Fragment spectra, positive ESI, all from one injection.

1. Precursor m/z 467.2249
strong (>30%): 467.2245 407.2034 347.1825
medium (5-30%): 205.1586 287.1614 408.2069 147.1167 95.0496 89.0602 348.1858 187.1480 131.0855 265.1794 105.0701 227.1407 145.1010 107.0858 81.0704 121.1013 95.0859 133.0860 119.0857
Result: C22H36NaO9+; most likely C22H36O9 as [M+Na]+. No structure assigned. (p = 0.82). RT 293 s.
Assigned peaks: 81.0704 = C6H9+; 89.0602 = C4H9O2+; 95.0496 = C6H7O+; 95.0859 = C7H11+; 105.0701 = C8H9+; 107.0858 = C8H11+; 119.0857 = C9H11+; 121.1013 = C9H13+; 131.0855 = C10H11+; 145.1010 = C11H13+; 147.1167 = C11H15+; 227.1407 = C14H20NaO+; 287.1614 = C16H24NaO3+; 407.2034 = C20H32NaO7+ loss of C2H4O2; 467.2245 = C22H36NaO9+ precursor

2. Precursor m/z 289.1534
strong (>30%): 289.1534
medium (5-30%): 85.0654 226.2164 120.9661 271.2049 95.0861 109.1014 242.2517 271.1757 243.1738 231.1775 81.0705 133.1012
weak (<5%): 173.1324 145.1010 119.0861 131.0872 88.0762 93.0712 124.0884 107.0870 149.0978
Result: Small ions: 119.0861 C9H11+, 107.0870 C8H11+, 95.0861 C7H11+, 93.0712 C7H9+, 88.0762 C4H10NO+, 81.0705 C6H9+. RT 296 s.

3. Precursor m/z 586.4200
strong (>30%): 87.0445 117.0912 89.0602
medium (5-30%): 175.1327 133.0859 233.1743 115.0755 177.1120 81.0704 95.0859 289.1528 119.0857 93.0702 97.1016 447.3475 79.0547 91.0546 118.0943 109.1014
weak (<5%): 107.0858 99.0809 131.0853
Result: Tentative composition C28H60NO11+. (p = 0.59). RT 290 s.
Assigned peaks: 79.0547 = C6H7+; 81.0704 = C6H9+; 87.0445 = C4H7O2+; 89.0602 = C4H9O2+; 91.0546 = C7H7+; 93.0702 = C7H9+; 95.0859 = C7H11+; 97.1016 = C7H13+; 99.0809 = C6H11O+; 107.0858 = C8H11+; 109.1014 = C8H13+; 115.0755 = C6H11O2+; 117.0912 = C6H13O2+; 119.0857 = C9H11+; 131.0853 = C10H11+; 175.1327 = C9H19O3+; 233.1743 = C12H25O4+

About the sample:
Source: Homo sapiens
Acquired on: Q Exactive
Preparation in this study: Dry skin swabs extracted and analysed by LC-MS on a Q Exactive; injection and extraction blanks included.
Clinical group: post rupture
Material: skin swab, left hip (dry swab)
Time: 6 days since placement
Study: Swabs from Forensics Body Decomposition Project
